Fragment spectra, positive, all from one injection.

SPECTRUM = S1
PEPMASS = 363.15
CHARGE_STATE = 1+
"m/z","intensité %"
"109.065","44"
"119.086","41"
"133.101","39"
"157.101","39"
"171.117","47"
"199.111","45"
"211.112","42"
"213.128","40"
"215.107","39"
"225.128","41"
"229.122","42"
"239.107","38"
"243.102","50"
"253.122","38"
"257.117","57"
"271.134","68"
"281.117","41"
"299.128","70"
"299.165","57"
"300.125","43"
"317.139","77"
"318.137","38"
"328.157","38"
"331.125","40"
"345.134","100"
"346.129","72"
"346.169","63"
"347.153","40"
Probably not a sample metabolite as such: calcium adduct ion, CaC18H28N2OCl+. (p = 0.54). tR 276 s.

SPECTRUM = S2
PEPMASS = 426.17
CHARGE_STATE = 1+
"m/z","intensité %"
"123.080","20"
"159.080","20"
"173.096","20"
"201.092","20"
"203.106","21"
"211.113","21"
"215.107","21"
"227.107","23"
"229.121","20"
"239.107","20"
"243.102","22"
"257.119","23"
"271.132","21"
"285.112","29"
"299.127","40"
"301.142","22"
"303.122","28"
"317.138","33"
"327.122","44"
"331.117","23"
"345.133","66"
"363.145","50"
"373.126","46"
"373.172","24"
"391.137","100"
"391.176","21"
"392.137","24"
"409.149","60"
No annotation. tR 277 s.

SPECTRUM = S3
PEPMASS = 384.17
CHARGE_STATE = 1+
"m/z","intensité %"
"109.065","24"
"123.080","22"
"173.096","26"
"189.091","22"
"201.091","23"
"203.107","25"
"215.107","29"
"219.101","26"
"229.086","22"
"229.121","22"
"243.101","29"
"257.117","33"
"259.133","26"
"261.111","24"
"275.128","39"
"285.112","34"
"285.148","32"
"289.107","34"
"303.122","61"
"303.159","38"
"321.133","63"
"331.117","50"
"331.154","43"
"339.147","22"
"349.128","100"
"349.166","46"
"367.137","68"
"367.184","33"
Likely metal adduct ion. (p = 0.78). tR 277 s.

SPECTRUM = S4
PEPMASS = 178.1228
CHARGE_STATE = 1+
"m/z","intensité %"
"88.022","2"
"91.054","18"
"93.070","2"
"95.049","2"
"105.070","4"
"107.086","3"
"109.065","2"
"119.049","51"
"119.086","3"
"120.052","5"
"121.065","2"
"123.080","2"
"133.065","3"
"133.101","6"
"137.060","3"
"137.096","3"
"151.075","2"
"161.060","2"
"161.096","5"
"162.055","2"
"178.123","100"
By mass alone: 133.101 C10H13+, 119.086 C9H11+, 107.086 C8H11+, 105.070 C8H9+, 91.054 C7H7+. Commonly read as 91.054 (benzyl or tropylium), though other structures fit. tR 278 s.

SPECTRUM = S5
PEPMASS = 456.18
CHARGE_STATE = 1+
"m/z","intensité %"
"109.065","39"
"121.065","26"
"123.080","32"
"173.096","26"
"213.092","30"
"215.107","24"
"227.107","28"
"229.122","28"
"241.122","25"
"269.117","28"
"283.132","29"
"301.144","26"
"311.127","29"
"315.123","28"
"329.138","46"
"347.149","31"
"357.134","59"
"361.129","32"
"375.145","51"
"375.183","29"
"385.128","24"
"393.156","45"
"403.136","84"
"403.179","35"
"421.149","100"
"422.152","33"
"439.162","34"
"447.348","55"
Probably not a sample metabolite as such: calcium adduct ion, CaC16H36N2O8S+. (p = 0.64). tR 279 s.

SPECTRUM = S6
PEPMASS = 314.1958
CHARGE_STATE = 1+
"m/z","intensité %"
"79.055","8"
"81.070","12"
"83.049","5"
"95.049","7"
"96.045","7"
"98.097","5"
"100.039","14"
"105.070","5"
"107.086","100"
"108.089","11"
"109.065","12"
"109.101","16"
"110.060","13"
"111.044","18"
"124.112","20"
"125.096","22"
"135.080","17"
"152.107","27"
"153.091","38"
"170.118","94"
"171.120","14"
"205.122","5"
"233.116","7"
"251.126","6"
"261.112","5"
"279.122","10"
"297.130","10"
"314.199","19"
By mass alone: 124.112 C8H14N+, 109.101 C8H13+, 107.086 C8H11+, 100.039 C4H6NO2+, 98.097 C6H12N+, 81.070 C6H9+, 79.055 C6H7+. tR 280 s.

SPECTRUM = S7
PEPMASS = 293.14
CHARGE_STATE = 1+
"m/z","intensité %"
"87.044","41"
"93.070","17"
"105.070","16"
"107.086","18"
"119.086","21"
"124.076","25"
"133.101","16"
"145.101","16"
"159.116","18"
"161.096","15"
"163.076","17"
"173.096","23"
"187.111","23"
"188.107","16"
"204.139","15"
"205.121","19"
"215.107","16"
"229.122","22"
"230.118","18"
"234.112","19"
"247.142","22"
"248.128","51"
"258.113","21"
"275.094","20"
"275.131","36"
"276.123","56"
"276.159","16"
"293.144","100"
By mass alone: 159.116 C12H15+, 145.101 C11H13+, 133.101 C10H13+, 119.086 C9H11+, 107.086 C8H11+, 105.070 C8H9+, 93.070 C7H9+, 87.044 C4H7O2+. tR 280 s.

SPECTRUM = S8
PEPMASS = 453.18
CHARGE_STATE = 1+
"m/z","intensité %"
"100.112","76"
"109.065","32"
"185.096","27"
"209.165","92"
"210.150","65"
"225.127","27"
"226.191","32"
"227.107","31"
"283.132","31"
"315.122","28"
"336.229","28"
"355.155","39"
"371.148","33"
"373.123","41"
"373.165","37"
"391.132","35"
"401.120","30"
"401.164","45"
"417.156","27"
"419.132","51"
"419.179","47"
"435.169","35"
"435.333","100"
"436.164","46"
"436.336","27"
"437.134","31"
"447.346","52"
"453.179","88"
By mass alone: 100.112 C6H14N+. tR 281 s.

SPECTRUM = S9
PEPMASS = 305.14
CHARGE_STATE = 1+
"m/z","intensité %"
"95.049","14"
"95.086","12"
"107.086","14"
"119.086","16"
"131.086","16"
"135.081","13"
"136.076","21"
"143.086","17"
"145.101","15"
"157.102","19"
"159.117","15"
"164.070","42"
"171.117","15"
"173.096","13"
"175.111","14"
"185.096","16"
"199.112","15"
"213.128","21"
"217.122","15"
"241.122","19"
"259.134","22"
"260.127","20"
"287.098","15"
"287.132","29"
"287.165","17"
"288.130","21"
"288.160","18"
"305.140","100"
By mass alone: 171.117 C13H15+, 159.117 C12H15+, 157.102 C12H13+, 145.101 C11H13+, 143.086 C11H11+, 131.086 C10H11+, 119.086 C9H11+, 107.086 C8H11+, 95.086 C7H11+. tR 281 s.

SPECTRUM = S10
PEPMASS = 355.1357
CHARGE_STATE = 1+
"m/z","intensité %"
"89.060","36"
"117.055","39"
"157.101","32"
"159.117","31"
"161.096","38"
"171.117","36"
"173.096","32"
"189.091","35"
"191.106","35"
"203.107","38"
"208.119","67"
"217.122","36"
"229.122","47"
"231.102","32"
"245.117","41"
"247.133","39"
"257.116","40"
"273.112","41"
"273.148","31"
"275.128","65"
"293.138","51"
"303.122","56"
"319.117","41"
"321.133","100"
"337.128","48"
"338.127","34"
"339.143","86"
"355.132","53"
Probably not a sample metabolite as such: calcium adduct ion, CaC15H27N2O3S+. (p = 0.59). tR 282 s.

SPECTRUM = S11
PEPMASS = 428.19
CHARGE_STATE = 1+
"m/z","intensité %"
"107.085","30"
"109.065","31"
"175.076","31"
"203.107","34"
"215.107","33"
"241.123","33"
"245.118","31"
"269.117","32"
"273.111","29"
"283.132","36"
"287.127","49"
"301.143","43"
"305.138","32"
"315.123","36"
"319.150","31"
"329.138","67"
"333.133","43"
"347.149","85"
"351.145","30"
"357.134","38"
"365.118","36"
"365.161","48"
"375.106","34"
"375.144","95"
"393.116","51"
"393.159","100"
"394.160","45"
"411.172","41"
By mass alone: 107.085 C8H11+. tR 282 s.

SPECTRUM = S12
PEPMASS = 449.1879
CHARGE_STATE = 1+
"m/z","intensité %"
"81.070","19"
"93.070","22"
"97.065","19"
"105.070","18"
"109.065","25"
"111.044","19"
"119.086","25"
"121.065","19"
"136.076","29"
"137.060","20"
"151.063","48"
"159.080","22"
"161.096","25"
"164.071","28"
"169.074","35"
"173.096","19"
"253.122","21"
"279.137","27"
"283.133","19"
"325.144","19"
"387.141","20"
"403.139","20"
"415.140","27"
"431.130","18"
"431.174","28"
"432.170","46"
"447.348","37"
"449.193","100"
By mass alone: 119.086 C9H11+, 111.044 C6H7O2+, 105.070 C8H9+, 93.070 C7H9+, 81.070 C6H9+. tR 283 s.

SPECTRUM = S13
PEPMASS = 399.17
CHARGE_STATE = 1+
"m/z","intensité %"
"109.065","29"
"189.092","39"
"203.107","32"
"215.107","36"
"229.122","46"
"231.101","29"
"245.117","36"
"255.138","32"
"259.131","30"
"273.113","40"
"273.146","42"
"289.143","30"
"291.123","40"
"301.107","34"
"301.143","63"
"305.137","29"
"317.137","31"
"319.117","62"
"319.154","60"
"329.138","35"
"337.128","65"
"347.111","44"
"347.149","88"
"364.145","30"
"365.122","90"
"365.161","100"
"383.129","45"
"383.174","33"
Unknown. tR 285 s.

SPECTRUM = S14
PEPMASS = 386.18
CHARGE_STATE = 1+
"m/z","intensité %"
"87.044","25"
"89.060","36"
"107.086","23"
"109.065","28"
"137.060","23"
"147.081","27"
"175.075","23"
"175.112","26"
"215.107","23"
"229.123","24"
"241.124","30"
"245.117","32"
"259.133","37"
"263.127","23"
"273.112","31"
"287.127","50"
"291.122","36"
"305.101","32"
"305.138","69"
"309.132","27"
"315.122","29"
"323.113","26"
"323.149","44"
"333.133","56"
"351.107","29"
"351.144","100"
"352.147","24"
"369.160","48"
By mass alone: 107.086 C8H11+, 89.060 C4H9O2+, 87.044 C4H7O2+. Commonly read as 89.060 (polyethylene glycol unit), though other structures fit. tR 285 s.

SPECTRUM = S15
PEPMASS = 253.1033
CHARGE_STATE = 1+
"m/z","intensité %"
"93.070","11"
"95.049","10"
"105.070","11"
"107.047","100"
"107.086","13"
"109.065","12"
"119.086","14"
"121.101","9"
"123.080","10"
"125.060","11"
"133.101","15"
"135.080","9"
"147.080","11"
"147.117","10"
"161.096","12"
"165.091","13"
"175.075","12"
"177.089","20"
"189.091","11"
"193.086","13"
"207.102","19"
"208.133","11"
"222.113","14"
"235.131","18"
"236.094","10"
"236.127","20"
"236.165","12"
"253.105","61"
By mass alone: 121.101 C9H13+, 107.086 C8H11+, 93.070 C7H9+. tR 286 s.

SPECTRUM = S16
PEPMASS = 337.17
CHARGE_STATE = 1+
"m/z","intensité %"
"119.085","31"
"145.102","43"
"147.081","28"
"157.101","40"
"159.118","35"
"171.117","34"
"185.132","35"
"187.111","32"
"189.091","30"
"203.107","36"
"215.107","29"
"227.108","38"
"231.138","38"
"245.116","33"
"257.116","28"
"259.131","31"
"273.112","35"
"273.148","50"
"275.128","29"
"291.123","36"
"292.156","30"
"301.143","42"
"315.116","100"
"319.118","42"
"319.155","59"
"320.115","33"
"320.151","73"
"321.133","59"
By mass alone: 171.117 C13H15+, 159.118 C12H15+, 157.101 C12H13+, 145.102 C11H13+, 119.085 C9H11+. tR 286 s.

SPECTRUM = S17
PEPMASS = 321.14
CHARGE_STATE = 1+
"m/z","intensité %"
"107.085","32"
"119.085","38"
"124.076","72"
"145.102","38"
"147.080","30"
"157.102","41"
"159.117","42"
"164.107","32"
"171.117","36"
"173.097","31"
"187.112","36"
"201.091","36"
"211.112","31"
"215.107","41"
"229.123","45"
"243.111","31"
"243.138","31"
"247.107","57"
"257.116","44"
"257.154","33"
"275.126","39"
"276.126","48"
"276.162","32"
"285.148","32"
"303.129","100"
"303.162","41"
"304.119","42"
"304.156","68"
By mass alone: 157.102 C12H13+, 119.085 C9H11+, 107.085 C8H11+. tR 287 s.

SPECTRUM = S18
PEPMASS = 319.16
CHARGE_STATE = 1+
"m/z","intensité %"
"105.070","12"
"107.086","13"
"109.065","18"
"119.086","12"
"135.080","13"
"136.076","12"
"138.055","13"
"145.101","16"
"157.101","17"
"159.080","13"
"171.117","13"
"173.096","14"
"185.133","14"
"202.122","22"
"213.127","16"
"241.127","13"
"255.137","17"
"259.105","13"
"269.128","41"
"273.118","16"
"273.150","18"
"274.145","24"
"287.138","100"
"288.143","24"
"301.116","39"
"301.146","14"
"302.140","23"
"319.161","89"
By mass alone: 119.086 C9H11+, 107.086 C8H11+, 105.070 C8H9+. tR 288 s.

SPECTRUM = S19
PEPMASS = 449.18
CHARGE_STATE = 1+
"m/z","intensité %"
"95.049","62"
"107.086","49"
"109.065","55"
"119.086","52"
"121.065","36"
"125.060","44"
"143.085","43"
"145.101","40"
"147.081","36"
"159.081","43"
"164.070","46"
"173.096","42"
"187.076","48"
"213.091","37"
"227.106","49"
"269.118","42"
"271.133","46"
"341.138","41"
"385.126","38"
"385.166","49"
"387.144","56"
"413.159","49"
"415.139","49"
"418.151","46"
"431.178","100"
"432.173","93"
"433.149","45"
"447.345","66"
By mass alone: 145.101 C11H13+, 143.085 C11H11+, 119.086 C9H11+, 107.086 C8H11+. tR 288 s.

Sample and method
Source given for the study: environmental samples
Mass spectrometer: Q Exactive
Study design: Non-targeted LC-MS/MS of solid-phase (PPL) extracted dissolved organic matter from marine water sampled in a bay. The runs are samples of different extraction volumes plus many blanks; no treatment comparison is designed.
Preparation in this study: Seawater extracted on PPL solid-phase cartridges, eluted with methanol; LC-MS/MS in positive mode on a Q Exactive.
Method: positive mode
Material: seawater dissolved organic matter
Extract: PPL solid-phase extraction
Title: Marine DOM Hawaii K-Bay Survey
